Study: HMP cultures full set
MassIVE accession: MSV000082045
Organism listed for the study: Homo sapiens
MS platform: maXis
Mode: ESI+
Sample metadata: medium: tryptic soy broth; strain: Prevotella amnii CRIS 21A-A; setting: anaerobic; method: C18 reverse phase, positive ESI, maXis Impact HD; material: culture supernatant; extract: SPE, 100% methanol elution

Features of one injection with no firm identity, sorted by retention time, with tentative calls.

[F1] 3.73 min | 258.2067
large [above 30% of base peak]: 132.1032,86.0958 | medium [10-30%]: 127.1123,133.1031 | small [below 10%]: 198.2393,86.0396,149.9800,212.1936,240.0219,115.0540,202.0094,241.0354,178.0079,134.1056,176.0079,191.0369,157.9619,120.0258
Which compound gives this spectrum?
Composition C14H28NO3+; not identified further. This scan alone may not settle the call.

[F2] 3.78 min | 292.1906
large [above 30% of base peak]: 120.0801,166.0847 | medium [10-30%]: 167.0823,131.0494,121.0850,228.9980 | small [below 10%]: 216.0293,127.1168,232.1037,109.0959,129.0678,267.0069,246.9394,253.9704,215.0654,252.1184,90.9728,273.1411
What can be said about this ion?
Likely Phe-C8:0, CCCCCCCC(=O)NC(Cc1ccccc1)C(=O)O or a close isomer (C17H25NO3, [M+H]+). Class: Carboxylic acids and derivatives. This scan alone may not settle the call. Confidence 0.70.
Chance of each structure for C17H25NO3 [M+H]+: Phe-C8:0, CCCCCCCC(=O)NC(Cc1ccccc1)C(=O)O 38%; not listed 62%
Assigned peaks: m/z 120.0801 C8H10N+; m/z 131.0494 C9H7O+; m/z 166.0847 C9H12NO2+

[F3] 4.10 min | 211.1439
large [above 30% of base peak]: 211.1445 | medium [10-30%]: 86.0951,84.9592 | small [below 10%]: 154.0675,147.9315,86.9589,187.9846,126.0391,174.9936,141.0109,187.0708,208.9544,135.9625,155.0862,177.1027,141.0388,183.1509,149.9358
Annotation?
C11H19N2O2+; most likely C11H18N2O2 as [M+H]+. No structure assigned.

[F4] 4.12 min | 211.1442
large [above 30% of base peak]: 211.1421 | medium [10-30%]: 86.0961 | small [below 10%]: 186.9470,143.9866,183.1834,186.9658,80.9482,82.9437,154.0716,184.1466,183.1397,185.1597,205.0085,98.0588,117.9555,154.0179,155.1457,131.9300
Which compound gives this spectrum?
C11H19N2O2+; most likely C11H18N2O2 as [M+H]+. No structure assigned.

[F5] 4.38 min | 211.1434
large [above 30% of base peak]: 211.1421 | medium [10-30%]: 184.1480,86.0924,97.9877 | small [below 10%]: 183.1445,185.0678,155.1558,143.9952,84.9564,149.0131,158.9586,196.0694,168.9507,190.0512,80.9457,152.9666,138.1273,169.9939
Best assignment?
Composition C11H19N2O2+; not identified further. This scan alone may not settle the call.

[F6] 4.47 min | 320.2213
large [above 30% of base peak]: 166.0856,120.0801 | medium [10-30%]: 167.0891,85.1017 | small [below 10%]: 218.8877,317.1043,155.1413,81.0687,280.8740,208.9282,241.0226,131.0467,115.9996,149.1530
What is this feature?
Tentatively Phe-C10:0, CCCCCCCCCC(=O)NC(Cc1ccccc1)C(=O)O or a related isomer (C19H29NO3, [M+H]+). This scan alone may not settle the call. Confidence 0.69.
Chance of each structure for C19H29NO3 [M+H]+: Phe-C10:0, CCCCCCCCCC(=O)NC(Cc1ccccc1)C(=O)O 39%; not listed 61%
Assigned peaks: m/z 81.0687 C6H9+; m/z 85.1017 C6H13+; m/z 120.0801 C8H10N+; m/z 166.0856 C9H12NO2+

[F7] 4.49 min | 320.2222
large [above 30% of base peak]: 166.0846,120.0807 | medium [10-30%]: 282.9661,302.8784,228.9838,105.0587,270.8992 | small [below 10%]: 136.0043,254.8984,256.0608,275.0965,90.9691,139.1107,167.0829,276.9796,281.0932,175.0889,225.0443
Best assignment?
Likely Phe-C10:0, CCCCCCCCCC(=O)NC(Cc1ccccc1)C(=O)O or a close isomer (C19H29NO3, [M+H]+). Class: Carboxylic acids and derivatives. Confidence 0.75.
Chance of each structure for C19H29NO3 [M+H]+: Phe-C10:0, CCCCCCCCCC(=O)NC(Cc1ccccc1)C(=O)O 43%; not listed 57%
Assigned peaks: m/z 120.0807 C8H10N+; m/z 139.1107 C9H15O+; m/z 166.0846 C9H12NO2+

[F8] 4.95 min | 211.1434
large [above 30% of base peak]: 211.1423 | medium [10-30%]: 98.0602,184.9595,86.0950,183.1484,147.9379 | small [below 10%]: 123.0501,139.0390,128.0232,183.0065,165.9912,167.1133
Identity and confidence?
C11H19N2O2+; most likely C11H18N2O2 as [M+H]+. No structure assigned.

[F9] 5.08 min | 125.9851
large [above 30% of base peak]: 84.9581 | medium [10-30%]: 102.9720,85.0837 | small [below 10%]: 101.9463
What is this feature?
Likely calcium adduct ion: CaC3H4NO2+. This scan alone may not settle the call. Confidence 0.60.

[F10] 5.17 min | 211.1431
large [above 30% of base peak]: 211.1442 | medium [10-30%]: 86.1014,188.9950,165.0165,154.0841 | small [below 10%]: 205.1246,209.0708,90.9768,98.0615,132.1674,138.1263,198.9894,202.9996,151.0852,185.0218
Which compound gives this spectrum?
Composition C11H19N2O2+; not identified further. This scan alone may not settle the call.

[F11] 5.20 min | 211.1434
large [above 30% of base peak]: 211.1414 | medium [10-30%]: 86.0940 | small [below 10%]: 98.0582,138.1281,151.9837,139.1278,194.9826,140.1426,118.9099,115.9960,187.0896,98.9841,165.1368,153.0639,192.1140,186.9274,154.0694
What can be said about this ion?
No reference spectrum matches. No formula scored well. Neutral losses: CH2O2 to 165.1368. Low-mass fragments fit 140.1426 C9H18N+, 138.1281 C9H16N+.

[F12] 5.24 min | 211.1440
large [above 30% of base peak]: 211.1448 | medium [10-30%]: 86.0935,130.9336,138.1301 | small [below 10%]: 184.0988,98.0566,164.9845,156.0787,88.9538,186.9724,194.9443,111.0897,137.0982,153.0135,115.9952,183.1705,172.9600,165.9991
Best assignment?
Ion formula probably C11H19N2O2+.

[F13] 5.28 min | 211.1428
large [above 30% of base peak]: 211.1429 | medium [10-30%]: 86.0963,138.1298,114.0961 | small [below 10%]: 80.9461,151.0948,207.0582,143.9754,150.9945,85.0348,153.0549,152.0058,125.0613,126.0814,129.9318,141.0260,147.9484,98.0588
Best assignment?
Tentatively Cyclo(proline-leucine), CC(C)CC1NC(=O)C2CCCN2C1=O or a related isomer (C11H18N2O2, [M+H]+).

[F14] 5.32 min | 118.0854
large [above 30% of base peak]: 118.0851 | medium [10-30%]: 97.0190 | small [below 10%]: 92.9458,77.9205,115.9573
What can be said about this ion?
Ion formula probably C5H12NO2+. This scan alone may not settle the call.

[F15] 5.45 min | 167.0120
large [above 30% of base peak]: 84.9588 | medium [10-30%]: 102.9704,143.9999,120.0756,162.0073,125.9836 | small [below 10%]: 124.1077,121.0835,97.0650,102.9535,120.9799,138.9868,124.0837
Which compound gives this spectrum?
Likely calcium adduct ion: CaC5H7N2O2+. Confidence 0.86.

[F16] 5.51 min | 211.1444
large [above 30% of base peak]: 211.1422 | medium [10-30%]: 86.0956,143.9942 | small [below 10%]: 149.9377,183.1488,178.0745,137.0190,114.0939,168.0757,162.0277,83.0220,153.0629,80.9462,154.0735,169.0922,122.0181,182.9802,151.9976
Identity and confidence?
C11H19N2O2+; most likely C11H18N2O2 as [M+H]+. No structure assigned.

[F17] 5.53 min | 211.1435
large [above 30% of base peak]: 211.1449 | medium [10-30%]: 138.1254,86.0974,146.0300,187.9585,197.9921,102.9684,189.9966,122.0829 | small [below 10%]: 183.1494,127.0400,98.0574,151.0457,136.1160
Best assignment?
C11H19N2O2+; most likely C11H18N2O2 as [M+H]+. No structure assigned.

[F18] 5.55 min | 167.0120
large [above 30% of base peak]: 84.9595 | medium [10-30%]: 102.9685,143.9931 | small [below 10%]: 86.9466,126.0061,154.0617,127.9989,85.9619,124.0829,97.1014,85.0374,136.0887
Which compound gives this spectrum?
Reads as inorganic or metal-containing ion. Confidence 0.80.

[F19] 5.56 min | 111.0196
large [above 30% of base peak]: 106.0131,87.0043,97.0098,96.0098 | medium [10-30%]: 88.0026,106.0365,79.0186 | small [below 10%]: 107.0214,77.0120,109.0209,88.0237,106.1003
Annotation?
Ion formula probably C2H8O3P+. This scan alone may not settle the call. Much of the strong signal is not assigned to this ion.

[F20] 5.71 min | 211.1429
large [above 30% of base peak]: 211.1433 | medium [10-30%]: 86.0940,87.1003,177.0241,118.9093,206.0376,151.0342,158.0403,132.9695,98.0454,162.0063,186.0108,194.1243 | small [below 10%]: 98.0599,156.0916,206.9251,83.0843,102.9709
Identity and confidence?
Composition C11H19N2O2+; not identified further. This scan alone may not settle the call. Much of the strong signal is not assigned to this ion.

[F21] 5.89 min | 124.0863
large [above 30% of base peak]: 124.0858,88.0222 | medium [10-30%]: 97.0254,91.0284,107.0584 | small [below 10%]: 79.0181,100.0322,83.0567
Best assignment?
Ion formula probably C6H10N3+. This scan alone may not settle the call.

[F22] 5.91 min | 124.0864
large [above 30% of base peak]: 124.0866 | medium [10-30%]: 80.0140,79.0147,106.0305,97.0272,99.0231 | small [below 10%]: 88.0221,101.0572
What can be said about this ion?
Ion formula probably C6H10N3+. This scan alone may not settle the call.

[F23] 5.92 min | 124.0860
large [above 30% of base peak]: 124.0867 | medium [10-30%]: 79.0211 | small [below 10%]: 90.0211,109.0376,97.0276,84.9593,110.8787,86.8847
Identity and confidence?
Ion formula probably C6H10N3+. This scan alone may not settle the call.

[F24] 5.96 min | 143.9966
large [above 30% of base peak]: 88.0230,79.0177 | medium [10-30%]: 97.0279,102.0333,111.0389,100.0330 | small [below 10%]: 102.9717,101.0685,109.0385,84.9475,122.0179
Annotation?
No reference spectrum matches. No formula scored well. Low-mass fragments fit 79.0177 C5H3O+.

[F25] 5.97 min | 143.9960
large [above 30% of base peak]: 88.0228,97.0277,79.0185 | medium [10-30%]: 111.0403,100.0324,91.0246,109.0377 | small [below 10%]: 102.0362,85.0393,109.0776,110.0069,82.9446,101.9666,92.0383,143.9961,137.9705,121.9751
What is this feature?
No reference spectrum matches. No formula scored well. Low-mass fragments fit 79.0185 C5H3O+.
